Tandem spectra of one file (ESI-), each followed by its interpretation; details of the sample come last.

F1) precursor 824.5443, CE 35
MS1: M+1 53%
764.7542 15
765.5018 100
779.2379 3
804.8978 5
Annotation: Tentative composition C45H79NO10P-. A better scan would help confirm this. RT = 86.3 min

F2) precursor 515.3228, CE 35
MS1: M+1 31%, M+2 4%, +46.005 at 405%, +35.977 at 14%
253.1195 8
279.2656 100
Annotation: Tentative composition C27H47O9-. Some main peaks are unassigned, so the spectrum may be mixed. RT = 86.2 min

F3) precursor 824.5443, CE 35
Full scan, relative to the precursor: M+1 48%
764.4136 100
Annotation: Tentative composition C45H79NO10P-. Some main peaks are unassigned, so the spectrum may be mixed. RT = 86.5 min

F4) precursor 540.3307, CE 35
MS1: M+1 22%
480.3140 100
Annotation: Tentative composition C25H51NO9P-. A better scan would help confirm this. RT = 86.5 min

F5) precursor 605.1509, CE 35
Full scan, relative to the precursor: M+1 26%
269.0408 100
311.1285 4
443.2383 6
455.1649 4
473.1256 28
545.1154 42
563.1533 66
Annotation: Tentative composition C28H29O15-. RT = 86.5 min.
Chance of each structure for C28H30O15 [M-H]-: CC(=O)OCC1OC(Oc2cc3c(c(O)c2C)C(=O)c2ccc(O)cc2C3=O)C(OC2OCC(O)C(O)C2O)C(O)C1O: 5%; CC(=O)OC1C(Oc2cc(O)c3c(=O)cc(-c4ccc(O)cc4)oc3c2)OC(COC2OCC(O)(CO)C2O)C(O)C1O: 5%; 6''-Acetylapiin, CC(=O)OCC1OC(Oc2cc(O)c3c(=O)cc(-c4ccc(O)cc4)oc3c2)C(OC2OCC(O)(CO)C2O)C(O)C1O: 4%; CC(=O)OCC1OC(Oc2cc(O)c3c(=O)cc(-c4ccc(O)cc4)oc3c2)C(OC2OCC(O)C(O)C2O)C(O)C1O (in silico): 3%; other: 83%
Assigned peaks: 473.1256 C27H21O8-; 311.1285 C19H19O4-

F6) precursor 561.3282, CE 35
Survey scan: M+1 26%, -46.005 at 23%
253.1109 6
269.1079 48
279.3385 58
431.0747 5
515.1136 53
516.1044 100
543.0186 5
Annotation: Tentative composition C28H49O11-. This ion alone may not settle the call. Some main peaks are unassigned, so the spectrum may be mixed. RT = 86.2 min

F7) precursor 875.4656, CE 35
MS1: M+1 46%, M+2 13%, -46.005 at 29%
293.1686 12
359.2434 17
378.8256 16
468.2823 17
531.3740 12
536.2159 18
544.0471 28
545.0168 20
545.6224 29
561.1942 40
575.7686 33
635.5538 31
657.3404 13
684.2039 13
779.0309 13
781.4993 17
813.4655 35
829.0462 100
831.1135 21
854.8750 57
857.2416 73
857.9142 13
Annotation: Tentative composition C43H71O18-. A better scan would help confirm this. Some main peaks are unassigned, so the spectrum may be mixed. RT = 85.9 min

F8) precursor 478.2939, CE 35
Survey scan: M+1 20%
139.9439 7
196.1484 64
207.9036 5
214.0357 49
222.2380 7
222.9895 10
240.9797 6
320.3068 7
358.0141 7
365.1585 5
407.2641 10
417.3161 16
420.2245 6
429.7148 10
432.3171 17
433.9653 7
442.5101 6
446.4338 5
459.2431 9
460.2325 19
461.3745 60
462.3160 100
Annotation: Tentative composition C23H45NO7P-. A better scan would help confirm this. Some main peaks are unassigned, so the spectrum may be mixed. RT = 86.2 min

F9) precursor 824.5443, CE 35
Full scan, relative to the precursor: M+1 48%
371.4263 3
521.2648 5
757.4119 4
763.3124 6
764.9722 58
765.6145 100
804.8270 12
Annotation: Tentative composition C45H79NO10P-. Some main peaks are unassigned, so the spectrum may be mixed. RT = 86.5 min

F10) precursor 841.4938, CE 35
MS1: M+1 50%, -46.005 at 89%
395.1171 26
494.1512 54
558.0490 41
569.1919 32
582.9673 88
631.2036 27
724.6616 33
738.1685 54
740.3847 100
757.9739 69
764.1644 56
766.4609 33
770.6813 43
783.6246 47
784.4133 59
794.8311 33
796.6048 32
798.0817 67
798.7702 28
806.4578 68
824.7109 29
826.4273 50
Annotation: Mass differences fit H2O + NH3 to 806.4578, C2H5NO2 to 766.4609. RT = 86.0 min

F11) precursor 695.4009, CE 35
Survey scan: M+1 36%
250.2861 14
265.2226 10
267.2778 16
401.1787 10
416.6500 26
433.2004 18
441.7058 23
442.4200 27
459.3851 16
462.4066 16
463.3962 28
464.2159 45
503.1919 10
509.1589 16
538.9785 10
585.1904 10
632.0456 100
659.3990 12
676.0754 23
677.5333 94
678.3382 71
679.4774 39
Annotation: Tentative composition C37H59O12-. Some main peaks are unassigned, so the spectrum may be mixed. RT = 86.0 min

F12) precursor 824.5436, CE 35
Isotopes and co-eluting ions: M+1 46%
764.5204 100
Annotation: A weak lead: PE O-38:6;O, C43H76NO8P, [M+CH3COO]-. RT = 86.5 min.
Assigned peaks: 764.5204 C43H75NO8P-

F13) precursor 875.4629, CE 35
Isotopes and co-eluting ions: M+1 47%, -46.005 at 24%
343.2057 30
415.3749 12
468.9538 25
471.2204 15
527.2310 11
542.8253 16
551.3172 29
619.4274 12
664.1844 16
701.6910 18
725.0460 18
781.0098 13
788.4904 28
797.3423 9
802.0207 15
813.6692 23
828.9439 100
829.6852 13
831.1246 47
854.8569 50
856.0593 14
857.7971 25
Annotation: Tentative composition C43H71O18-. A better scan would help confirm this. Some main peaks are unassigned, so the spectrum may be mixed. RT = 86.0 min

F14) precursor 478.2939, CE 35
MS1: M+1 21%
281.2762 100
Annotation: Tentative composition C23H45NO7P-. A better scan would help confirm this. RT = 86.3 min

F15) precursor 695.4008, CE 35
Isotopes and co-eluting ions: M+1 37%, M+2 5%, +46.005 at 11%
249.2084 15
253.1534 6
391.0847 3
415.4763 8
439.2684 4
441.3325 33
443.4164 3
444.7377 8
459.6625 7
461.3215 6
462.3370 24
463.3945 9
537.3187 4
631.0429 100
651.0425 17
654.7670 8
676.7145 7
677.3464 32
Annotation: Tentative composition C37H59O12-. Some main peaks are unassigned, so the spectrum may be mixed. RT = 85.8 min

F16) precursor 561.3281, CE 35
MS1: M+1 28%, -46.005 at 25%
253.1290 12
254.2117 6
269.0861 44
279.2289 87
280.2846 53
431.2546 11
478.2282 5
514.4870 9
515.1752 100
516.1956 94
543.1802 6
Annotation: Tentative composition C28H49O11-. This ion alone may not settle the call. Some main peaks are unassigned, so the spectrum may be mixed. RT = 86.2 min

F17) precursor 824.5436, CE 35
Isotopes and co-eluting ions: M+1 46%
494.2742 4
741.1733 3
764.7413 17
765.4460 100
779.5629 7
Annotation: Tentative composition C45H79NO10P-. A better scan would help confirm this. Some main peaks are unassigned, so the spectrum may be mixed. RT = 86.5 min

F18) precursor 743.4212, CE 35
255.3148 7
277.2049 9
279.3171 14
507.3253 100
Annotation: Ranked ion formulas (unconfirmed): C32H64N4O13P-, score 0.15. The spectrum may be mixed. RT = 86.3 min

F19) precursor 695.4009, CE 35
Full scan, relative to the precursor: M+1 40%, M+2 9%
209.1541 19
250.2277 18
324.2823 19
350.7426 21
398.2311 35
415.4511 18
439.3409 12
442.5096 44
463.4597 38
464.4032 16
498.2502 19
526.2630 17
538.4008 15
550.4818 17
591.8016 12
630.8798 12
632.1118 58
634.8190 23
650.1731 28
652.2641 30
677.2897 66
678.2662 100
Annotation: Tentative composition C37H59O12-. Some main peaks are unassigned, so the spectrum may be mixed. RT = 85.9 min

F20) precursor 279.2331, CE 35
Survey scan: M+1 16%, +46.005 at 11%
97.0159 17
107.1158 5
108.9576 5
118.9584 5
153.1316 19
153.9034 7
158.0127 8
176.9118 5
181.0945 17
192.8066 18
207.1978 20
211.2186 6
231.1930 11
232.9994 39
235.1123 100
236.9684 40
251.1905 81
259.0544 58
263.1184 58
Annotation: Tentative composition C18H31O2-. A better scan would help confirm this. Some main peaks are unassigned, so the spectrum may be mixed. RT = 86.4 min

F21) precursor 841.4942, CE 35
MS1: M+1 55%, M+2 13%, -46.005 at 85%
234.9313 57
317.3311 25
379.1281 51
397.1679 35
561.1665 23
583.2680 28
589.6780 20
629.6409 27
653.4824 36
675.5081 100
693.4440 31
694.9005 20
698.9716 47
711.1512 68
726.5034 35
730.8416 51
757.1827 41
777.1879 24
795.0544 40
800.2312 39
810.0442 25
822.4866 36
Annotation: Tentative composition C44H73O15-. This ion alone may not settle the call. Some main peaks are unassigned, so the spectrum may be mixed. RT = 86.0 min

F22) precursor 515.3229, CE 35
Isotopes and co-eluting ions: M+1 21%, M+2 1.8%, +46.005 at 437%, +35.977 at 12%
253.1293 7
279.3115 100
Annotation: Tentative composition C27H47O9-. A better scan would help confirm this. Some main peaks are unassigned, so the spectrum may be mixed. RT = 86.2 min

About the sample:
Listed for the study as a whole: Petroselinum crispum, blank sample
Mass spectrometer: LTQ-FT (Thermo Fisher Scientific)
Sample metadata: tissue: shoot; treatment: greenhouse grown; organism: Petroselinum crispum; cultivar: Paramount
Study: LC-MS analysis of parsley
Repository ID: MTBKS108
